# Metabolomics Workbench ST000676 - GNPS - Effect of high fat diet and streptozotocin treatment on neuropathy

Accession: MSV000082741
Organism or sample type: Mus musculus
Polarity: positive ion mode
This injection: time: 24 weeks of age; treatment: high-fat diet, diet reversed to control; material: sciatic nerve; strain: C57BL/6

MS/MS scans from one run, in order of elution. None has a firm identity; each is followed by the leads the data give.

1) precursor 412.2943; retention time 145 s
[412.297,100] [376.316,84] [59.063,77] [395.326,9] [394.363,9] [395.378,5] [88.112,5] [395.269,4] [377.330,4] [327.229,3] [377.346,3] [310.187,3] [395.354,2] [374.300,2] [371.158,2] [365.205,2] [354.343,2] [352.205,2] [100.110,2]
Neutral losses: HCl to 376.316. Low-mass fragments fit 88.112 C5H14N+.

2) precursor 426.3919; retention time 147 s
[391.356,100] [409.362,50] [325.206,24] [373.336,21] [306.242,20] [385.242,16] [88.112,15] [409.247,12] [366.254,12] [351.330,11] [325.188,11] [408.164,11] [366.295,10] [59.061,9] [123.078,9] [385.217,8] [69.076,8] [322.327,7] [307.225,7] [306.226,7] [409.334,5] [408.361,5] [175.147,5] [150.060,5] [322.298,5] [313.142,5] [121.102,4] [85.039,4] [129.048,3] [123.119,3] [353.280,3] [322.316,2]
Low-mass fragments fit 88.112 C5H14N+, 59.061 C2H7N2+.

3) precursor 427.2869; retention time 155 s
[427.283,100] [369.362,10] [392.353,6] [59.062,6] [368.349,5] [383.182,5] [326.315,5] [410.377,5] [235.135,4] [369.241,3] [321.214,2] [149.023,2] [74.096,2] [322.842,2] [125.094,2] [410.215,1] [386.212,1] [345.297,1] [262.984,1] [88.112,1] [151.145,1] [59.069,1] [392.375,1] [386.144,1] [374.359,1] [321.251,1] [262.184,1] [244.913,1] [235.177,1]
Low-mass fragments fit 88.112 C5H14N+, 74.096 C4H12N+.

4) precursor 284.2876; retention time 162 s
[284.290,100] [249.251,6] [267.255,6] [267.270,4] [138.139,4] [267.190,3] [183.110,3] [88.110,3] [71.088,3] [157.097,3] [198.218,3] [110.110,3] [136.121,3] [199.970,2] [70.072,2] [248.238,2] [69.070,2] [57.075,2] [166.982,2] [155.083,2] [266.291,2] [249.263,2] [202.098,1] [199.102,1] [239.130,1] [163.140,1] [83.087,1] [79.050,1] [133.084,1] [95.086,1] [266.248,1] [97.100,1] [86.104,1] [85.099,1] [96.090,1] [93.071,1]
Neutral losses: H2O + NH3 to 249.251. Low-mass fragments fit 69.070 C5H9+.

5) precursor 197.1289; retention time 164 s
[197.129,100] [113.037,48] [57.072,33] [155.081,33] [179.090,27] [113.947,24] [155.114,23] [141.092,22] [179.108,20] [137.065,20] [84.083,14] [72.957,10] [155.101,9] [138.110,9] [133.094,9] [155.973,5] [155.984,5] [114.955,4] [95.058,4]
Tentative composition C10H17N2O2+. Another ion of the same compound would help confirm this.

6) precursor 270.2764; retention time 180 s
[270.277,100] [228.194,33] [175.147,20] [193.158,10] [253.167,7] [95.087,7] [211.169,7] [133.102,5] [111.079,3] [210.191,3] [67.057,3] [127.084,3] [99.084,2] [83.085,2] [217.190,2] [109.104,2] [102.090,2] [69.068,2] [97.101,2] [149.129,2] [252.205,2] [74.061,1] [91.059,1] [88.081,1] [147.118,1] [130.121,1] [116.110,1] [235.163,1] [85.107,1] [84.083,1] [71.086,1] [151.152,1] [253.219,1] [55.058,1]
Unknown.

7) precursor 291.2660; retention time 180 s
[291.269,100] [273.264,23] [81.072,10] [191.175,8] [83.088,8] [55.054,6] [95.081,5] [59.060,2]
Low-mass fragments fit 59.060 C2H7N2+, 55.054 C4H7+.

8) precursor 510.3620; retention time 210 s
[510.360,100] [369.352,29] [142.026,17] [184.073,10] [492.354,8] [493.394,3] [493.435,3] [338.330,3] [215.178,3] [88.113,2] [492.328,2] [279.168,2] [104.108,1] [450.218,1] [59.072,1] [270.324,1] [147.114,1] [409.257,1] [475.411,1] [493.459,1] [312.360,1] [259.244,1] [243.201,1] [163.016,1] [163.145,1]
Ranked ion formulas (unconfirmed): C29H52NO4S+ 0.41.

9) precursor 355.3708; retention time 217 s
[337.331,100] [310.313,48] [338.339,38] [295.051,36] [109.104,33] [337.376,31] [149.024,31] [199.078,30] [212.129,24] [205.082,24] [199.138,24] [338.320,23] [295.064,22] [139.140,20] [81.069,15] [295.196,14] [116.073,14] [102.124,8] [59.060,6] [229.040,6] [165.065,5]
Neutral losses: C2H7N to 310.313. Low-mass fragments fit 81.069 C6H9+, 59.060 C2H7N2+.

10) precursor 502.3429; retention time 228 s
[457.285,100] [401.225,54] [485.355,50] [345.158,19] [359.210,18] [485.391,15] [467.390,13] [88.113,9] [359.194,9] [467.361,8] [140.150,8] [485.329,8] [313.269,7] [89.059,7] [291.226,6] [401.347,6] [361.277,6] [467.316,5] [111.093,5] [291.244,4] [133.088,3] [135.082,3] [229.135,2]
Neutral losses: C2H7N to 457.285. Low-mass fragments fit 89.059 C4H9O2+, 88.113 C5H14N+.

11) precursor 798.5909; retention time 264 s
[391.286,100] [C27H37NO+•] [798.580,22] [C48H80NO8+ precursor] [149.024,18] [C8H5O3+] [279.160,9] [C16H23O4+] [167.034,4] [C8H7O4+] [261.148,3] [113.133,2]
C48H80NO8+; most likely C24H38O4 as [2M+NH4]+. No structure assigned. Class: Benzene and substituted derivatives. Another ion of the same compound would help confirm this.

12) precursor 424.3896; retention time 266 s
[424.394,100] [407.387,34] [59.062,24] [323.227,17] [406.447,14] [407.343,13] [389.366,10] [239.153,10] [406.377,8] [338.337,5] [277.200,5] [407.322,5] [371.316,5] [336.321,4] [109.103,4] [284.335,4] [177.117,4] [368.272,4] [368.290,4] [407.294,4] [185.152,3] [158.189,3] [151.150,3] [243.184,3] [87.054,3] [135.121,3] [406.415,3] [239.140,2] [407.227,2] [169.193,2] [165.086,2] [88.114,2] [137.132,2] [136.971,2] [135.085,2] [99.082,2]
Neutral losses: H2O to 406.377. Low-mass fragments fit 137.132 C10H17+, 87.054 C3H7N2O+.

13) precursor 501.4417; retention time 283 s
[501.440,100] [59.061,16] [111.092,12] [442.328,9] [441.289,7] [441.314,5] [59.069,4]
Tentative composition C32H57N2O2+. Another ion of the same compound would help confirm this.

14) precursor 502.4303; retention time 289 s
[502.426,100] [C32H56NO3+ precursor] [484.414,22] [C32H54NO2+] [338.342,20] [C22H44NO+] [442.365,9] [C29H48NO2+] [485.340,7] [149.060,6] [C9H9O2+] [456.394,6] [C31H52O2+•] [282.315,5] [C19H40N+] [456.374,3] [191.107,3] [C12H15O2+] [359.200,3] [291.244,3] [485.373,2] [215.110,2] [177.109,1] [121.067,1] [247.205,1] [C17H27O+] [336.353,1] [467.410,1] [111.087,1] [121.029,1] [C7H5O2+] [204.104,1] [467.362,1] [446.435,1] [444.394,1] [173.095,1] [280.300,1] [219.132,1] [380.349,1]
Tentative composition C32H56NO3+.

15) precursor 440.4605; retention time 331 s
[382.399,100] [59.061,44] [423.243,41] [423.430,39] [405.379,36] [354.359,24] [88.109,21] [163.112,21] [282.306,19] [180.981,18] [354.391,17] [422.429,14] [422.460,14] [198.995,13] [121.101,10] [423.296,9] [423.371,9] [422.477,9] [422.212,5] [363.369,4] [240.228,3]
Low-mass fragments fit 163.112 C11H15O+, 121.101 C9H13+, 59.061 C2H7N2+.
